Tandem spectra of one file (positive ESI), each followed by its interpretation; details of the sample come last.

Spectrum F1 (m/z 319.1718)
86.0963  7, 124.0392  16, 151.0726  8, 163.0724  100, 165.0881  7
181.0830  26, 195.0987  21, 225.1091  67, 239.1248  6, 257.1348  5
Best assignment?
[M+H]+ of C11H22N6O5; a weak lead is COCN(CO)c1nc(NCO)nc(N(COC)COC)n1 or something close to it. Estimated probability 0.52. tR 175 s.
Structure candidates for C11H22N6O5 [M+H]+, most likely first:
- COCN(CO)c1nc(NCO)nc(N(COC)COC)n1: 0.30
- COCNc1nc(N(CO)COC)nc(N(CO)COC)n1: 0.24
- not listed: 0.46
Annotated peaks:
- 257.1348: C9H17N6O3+ (loss of C2H6O2)
- 239.1248: C9H15N6O2+ (loss of C2H8O3)
- 225.1091: C8H13N6O2+ (loss of C3H10O3)
- 165.0881: C6H9N6+
- 163.0724: C6H7N6+
- 124.0392: C6H6NO2+
- 86.0963: C5H12N+

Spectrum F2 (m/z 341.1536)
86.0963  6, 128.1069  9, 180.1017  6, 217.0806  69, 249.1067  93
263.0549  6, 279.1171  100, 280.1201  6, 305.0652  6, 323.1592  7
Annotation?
Ion C11H22N6NaO5+, likely [M+Na]+ of C11H22N6O5; structure open. Estimated probability 0.75. tR 175 s.
Structure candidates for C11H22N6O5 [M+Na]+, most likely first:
- COCNc1nc(N(CO)COC)nc(N(CO)COC)n1: 0.20
- COCN(CO)c1nc(NCO)nc(N(COC)COC)n1: 0.17
- not listed: 0.63
Annotated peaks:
- 279.1171: C9H16N6NaO3+ (loss of C2H6O2)
- 249.1067: C8H14N6NaO2+ (loss of C3H8O3)
- 128.1069: C7H14NO+
- 86.0963: C5H12N+

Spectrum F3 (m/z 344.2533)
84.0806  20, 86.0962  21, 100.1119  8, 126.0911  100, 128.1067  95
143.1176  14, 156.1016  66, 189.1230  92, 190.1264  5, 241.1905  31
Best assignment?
Tentative composition C17H34N3O4+. Estimated probability 0.51. tR 177 s.
Annotated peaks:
- 241.1905: C13H25N2O2+
- 189.1230: C8H17N2O3+
- 156.1016: C8H14NO2+
- 143.1176: C7H15N2O+
- 128.1067: C7H14NO+
- 126.0911: C7H12NO+
- 100.1119: C6H14N+
- 86.0962: C5H12N+
- 84.0806: C5H10N+

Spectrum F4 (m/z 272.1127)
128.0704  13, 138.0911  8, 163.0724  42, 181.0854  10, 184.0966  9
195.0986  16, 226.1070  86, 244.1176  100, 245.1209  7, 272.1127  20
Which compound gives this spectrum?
Tentative composition C12H18NO6+. A better scan would help confirm this. Estimated probability 0.84. tR 179 s.
Annotated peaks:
- 272.1127: precursor
- 244.1176: C11H18NO5+ (loss of CO)
- 226.1070: C11H16NO4+ (loss of CH2O2)
- 184.0966: C9H14NO3+ (loss of C3H4O3)
- 181.0854: C10H13O3+ (loss of C2H5NO3)
- 138.0911: C8H12NO+
- 128.0704: C6H10NO2+

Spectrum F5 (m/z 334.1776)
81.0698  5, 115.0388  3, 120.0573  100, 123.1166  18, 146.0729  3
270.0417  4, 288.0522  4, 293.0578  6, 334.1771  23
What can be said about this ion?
Ion C16H29ClNO4+, likely [M+H]+ of C16H28ClNO4; structure open. Estimated probability 0.76. tR 179 s.
Structure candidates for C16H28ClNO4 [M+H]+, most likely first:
- CC1(C)CC(OC(=O)CCCC(=O)O)CC(C)(C)N1CCCl (in silico): 0.14
- not listed: 0.86
Annotated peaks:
- 334.1771: precursor
- 123.1166: C9H15+
- 120.0573: C5H11ClN+
- 81.0698: C6H9+

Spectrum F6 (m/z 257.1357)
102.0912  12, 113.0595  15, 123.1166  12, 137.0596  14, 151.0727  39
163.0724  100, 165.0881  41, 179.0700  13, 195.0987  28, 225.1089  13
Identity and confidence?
Mass differences fit CH4O to 225.1089. By mass alone: 102.0912 C5H12NO+. tR 179 s.

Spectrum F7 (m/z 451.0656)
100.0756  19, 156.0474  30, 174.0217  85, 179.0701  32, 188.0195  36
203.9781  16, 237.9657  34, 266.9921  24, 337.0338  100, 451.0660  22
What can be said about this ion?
Tentative composition C16H23N2O7S3+. Estimated probability 0.56. tR 180 s.
Annotated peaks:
- 451.0660: precursor
- 337.0338: C11H17N2O4S3+
- 203.9781: C6H6NO3S2+
- 179.0701: C10H11O3+
- 174.0217: C6H8NO3S+
- 156.0474: C7H10NOS+
- 100.0756: C5H10NO+

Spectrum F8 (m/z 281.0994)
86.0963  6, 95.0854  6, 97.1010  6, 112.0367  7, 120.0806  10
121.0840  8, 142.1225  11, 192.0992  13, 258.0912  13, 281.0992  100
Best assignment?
By mass alone: 120.0806 C8H10N+, 97.1010 C7H13+, 95.0854 C7H11+, 86.0963 C5H12N+. Commonly read as 120.0806 (phenylalanine immonium), 86.0963 (leucine or isoleucine immonium), though other structures fit. tR 181 s.

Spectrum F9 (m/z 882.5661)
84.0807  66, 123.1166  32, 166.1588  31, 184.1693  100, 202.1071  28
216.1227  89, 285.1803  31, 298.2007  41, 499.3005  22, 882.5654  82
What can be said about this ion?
By mass alone: 166.1588 C11H20N+, 123.1166 C9H15+, 84.0807 C5H10N+. Commonly read as 84.0807 (lysine or pipecolate immonium), though other structures fit. tR 181 s.

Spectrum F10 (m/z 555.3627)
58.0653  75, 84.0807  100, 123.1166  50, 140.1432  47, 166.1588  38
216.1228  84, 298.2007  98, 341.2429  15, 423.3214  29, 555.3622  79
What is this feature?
Ion C29H51N2O8+, likely [M+H]+ of C29H50N2O8; structure open. Estimated probability 0.90. tR 182 s.
Annotated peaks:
- 555.3622: precursor
- 423.3214: C24H43N2O4+
- 341.2429: C18H33N2O4+
- 298.2007: C16H28NO4+
- 216.1228: C10H18NO4+
- 166.1588: C11H20N+
- 140.1432: C9H18N+
- 123.1166: C9H15+
- 84.0807: C5H10N+
- 58.0653: C3H8N+

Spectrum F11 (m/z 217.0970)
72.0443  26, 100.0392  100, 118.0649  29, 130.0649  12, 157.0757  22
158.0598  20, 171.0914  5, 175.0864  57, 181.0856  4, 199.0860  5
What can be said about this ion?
[M+H]+ of C12H12N2O2; best candidate, uncertain: N-Acetyl-beta-oxotryptamine, CC(=O)NCC(=O)c1c[nH]c2ccccc12. Estimated probability 0.69. tR 182 s.
Structure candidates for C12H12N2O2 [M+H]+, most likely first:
- N-Acetyl-beta-oxotryptamine, CC(=O)NCC(=O)c1c[nH]c2ccccc12: 0.69
- N-[(1S)-1-(1H-indol-3-yl)-2-oxoethyl]acetamide, CC(=O)NC(C=O)c1c[nH]c2ccccc12: 0.04
- not listed: 0.27
Annotated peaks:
- 199.0860: C12H11N2O+ (loss of H2O)
- 175.0864: C10H11N2O+ (loss of C2H2O)
- 171.0914: C11H11N2+ (loss of CH2O2)
- 158.0598: C10H8NO+ (loss of C2H5NO)
- 157.0757: C10H9N2+ (loss of C2H4O2)
- 130.0649: C9H8N+ (loss of C3H5NO2)
- 118.0649: C8H8N+ (loss of C4H5NO2)
- 100.0392: C4H6NO2+
- 72.0443: C3H6NO+

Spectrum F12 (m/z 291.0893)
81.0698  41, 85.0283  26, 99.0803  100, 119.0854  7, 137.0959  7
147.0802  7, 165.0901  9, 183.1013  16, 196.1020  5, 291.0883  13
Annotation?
Ion C12H19O6S+, likely [M+H]+ of C12H18O6S; structure open. A better scan would help confirm this. Estimated probability 0.76. tR 184 s.
Annotated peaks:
- 291.0883: precursor
- 183.1013: C10H15O3+
- 165.0901: C10H13O2+
- 147.0802: C10H11O+
- 137.0959: C9H13O+
- 119.0854: C9H11+
- 99.0803: C6H11O+
- 85.0283: C4H5O2+
- 81.0698: C6H9+

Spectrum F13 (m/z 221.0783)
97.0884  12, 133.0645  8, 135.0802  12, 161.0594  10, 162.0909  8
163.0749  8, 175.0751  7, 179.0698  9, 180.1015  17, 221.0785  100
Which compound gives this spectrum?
By mass alone: 135.0802 C9H11O+. tR 184 s.

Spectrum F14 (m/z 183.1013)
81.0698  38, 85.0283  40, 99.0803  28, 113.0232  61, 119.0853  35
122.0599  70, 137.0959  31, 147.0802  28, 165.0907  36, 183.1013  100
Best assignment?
Ion C10H15O3+, likely [M+H]+ of C10H14O3; structure open. Estimated probability 0.73. tR 184 s.
Annotated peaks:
- 183.1013: precursor
- 165.0907: C10H13O2+ (loss of H2O)
- 147.0802: C10H11O+ (loss of 2 H2O)
- 137.0959: C9H13O+ (loss of CH2O2)
- 119.0853: C9H11+ (loss of CH2O2 + H2O)
- 113.0232: C5H5O3+ (loss of C5H10)
- 99.0803: C6H11O+ (loss of C4H4O2)
- 85.0283: C4H5O2+ (loss of C6H10O)
- 81.0698: C6H9+

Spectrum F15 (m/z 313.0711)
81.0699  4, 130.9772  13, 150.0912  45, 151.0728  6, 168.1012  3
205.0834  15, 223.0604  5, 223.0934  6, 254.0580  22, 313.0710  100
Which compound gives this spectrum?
Ion C12H18NaO6S+, likely [M+Na]+ of C12H18O6S; structure open. A better scan would help confirm this. Estimated probability 0.71. tR 184 s.
Annotated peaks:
- 313.0710: precursor
- 223.0934: C10H16NaO4+ (loss of C2H2O2S)
- 223.0604: C11H11O5+ (loss of CH7NaOS)
- 205.0834: C10H14NaO3+
- 151.0728: C7H12NaO2+
- 130.9772: C2H4NaO3S+
- 81.0699: C6H9+

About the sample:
Source: Alternaria
Mass spectrometer: Q Exactive
Method: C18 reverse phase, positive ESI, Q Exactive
Time: 3 weeks
Material: fungal culture extract
Extract: ethyl acetate
Project: Chemical and Genetic Fungal Diversity
